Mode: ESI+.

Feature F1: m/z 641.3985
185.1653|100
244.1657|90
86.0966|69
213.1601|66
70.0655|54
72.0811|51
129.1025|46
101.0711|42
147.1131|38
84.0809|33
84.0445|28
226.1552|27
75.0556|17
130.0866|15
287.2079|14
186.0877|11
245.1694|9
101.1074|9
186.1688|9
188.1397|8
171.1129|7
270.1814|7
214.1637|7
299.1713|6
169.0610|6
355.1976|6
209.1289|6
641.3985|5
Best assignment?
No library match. No formula scored well. By mass alone: 171.1129 C8H15N2O2+, 169.0610 C7H9N2O3+, 147.1131 C6H15N2O2+, 130.0866 C6H12NO2+, 129.1025 C6H13N2O+, 101.1074 C5H13N2+, 101.0711 C4H9N2O+, 86.0966 C5H12N+, 84.0809 C5H10N+, 84.0445 C4H6NO+, 75.0556 C2H7N2O+, 72.0811 C4H10N+, 70.0655 C4H8N+. RT = 44 s

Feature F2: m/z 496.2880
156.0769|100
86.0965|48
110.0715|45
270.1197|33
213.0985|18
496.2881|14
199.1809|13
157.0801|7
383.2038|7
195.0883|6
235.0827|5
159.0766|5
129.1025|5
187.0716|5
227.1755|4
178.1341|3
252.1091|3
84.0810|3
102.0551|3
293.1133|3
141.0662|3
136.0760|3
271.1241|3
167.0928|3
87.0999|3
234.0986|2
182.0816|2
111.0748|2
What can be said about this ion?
Ion formula probably C22H38N7O6+. RT = 47 s.
Assigned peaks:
- 86.0965 = C5H12N+
- 110.0715 = C5H8N3+
- 129.1025 = C6H13N2O+
- 156.0769 = C6H10N3O2+
- 159.0766 = C6H11N2O3+
- 187.0716 = C7H11N2O4+
- 195.0883 = C8H11N4O2+
- 199.1809 = C11H23N2O+
- 213.0985 = C8H13N4O3+
- 235.0827 = C10H11N4O3+
- 270.1197 = C10H16N5O4+
- 383.2038 = C16H27N6O5+
- 496.2881 = C22H38N7O6+ (precursor)

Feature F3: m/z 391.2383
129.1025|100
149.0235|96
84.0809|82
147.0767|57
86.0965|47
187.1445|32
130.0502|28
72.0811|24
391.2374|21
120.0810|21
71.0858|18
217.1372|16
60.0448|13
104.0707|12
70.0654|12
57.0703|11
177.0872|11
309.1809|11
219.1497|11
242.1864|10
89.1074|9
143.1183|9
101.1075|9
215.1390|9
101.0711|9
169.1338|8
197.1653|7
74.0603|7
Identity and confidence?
Tentatively Leu-Lys-Met, CSCCC(NC(=O)C(CCCCN)NC(=O)C(N)CC(C)C)C(=O)O or a related isomer (C17H34N4O4S, [M+H]+). RT = 51 s.
Assigned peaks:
- 57.0703 = C4H9+
- 60.0448 = C2H6NO+
- 70.0654 = C4H8N+
- 71.0858 = C5H11+
- 72.0811 = C4H10N+
- 74.0603 = C3H8NO+
- 84.0809 = C5H10N+
- 86.0965 = C5H12N+
- 89.1074 = C4H13N2+
- 101.0711 = C4H9N2O+
- 101.1075 = C5H13N2+
- 104.0707 = C4H10NO2+
- 120.0810 = C8H10N+
- 129.1025 = C6H13N2O+
- 130.0502 = C5H8NO3+
- 143.1183 = C7H15N2O+
- 147.0767 = C5H11N2O3+
- 149.0235 = C8H5O3+
- 169.1338 = C9H17N2O+
- 177.0872 = C6H13N2O4+
- 187.1445 = C9H19N2O2+
- 197.1653 = C11H21N2O+
- 215.1390 = C10H19N2O3+
- 217.1372 = C10H21N2OS+
- 242.1864 = C12H24N3O2+
- 391.2374 = C17H35N4O4S+ (precursor)

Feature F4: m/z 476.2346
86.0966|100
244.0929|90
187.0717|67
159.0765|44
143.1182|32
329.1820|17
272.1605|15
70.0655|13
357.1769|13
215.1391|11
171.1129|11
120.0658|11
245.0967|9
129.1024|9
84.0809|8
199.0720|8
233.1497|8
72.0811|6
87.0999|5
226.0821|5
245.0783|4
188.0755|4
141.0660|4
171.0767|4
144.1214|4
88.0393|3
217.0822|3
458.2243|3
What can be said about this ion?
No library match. No formula scored well. By mass alone: 171.1129 C8H15N2O2+, 159.0765 C6H11N2O3+, 143.1182 C7H15N2O+, 129.1024 C6H13N2O+, 120.0658 C4H10NO3+, 86.0966 C5H12N+, 84.0809 C5H10N+, 72.0811 C4H10N+, 70.0655 C4H8N+. RT = 54 s

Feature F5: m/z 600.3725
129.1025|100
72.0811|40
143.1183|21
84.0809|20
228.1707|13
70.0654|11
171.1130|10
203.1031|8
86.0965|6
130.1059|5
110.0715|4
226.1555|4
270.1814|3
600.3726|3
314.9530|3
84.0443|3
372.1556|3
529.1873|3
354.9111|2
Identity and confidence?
Ion formula probably C27H50N7O8+. The call may need more than this one scan. RT = 57 s.
Assigned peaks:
- 70.0654 = C4H8N+
- 72.0811 = C4H10N+
- 84.0809 = C5H10N+
- 86.0965 = C5H12N+
- 110.0715 = C5H8N3+
- 129.1025 = C6H13N2O+
- 143.1183 = C7H15N2O+
- 171.1130 = C8H15N2O2+
- 203.1031 = C8H15N2O4+
- 228.1707 = C11H22N3O2+
- 600.3726 = C27H50N7O8+ (precursor)

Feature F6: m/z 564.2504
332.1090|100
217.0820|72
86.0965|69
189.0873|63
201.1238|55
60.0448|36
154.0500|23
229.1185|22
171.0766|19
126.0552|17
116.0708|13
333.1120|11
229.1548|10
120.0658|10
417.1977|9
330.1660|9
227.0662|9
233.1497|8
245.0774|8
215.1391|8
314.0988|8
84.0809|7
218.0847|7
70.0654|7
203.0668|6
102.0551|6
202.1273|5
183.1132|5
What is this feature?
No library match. No formula scored well. By mass alone: 171.0766 C7H11N2O3+, 154.0500 C7H8NO3+, 126.0552 C6H8NO2+, 120.0658 C4H10NO3+, 116.0708 C5H10NO2+, 102.0551 C4H8NO2+, 86.0965 C5H12N+, 84.0809 C5H10N+, 70.0654 C4H8N+, 60.0448 C2H6NO+. RT = 58 s

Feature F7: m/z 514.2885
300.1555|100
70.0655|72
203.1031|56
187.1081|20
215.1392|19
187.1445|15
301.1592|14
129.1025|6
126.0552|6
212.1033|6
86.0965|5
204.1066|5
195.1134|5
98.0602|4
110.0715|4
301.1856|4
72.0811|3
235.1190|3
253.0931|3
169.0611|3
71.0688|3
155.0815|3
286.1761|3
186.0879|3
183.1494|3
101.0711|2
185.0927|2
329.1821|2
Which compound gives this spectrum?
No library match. No formula scored well. By mass alone: 129.1025 C6H13N2O+, 126.0552 C6H8NO2+, 86.0965 C5H12N+, 70.0655 C4H8N+. RT = 59 s

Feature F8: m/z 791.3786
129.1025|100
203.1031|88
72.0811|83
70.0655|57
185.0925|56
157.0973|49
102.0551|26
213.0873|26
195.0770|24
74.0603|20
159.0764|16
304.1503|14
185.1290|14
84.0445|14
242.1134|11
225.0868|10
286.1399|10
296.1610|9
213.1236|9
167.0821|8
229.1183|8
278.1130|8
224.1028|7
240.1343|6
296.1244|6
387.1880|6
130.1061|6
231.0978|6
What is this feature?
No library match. No formula scored well. By mass alone: 167.0821 C8H11N2O2+, 159.0764 C6H11N2O3+, 157.0973 C7H13N2O2+, 129.1025 C6H13N2O+, 102.0551 C4H8NO2+, 84.0445 C4H6NO+, 74.0603 C3H8NO+, 72.0811 C4H10N+, 70.0655 C4H8N+. RT = 59 s

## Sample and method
Organism: Homo sapiens
Instrument: Q Exactive
Study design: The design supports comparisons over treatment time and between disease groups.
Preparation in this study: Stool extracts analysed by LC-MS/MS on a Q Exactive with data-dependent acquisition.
Material: feces
Time: week 1
Clinical group: Crohn's disease
Project: Untargeted Metabolomics Samples UCSD
MassIVE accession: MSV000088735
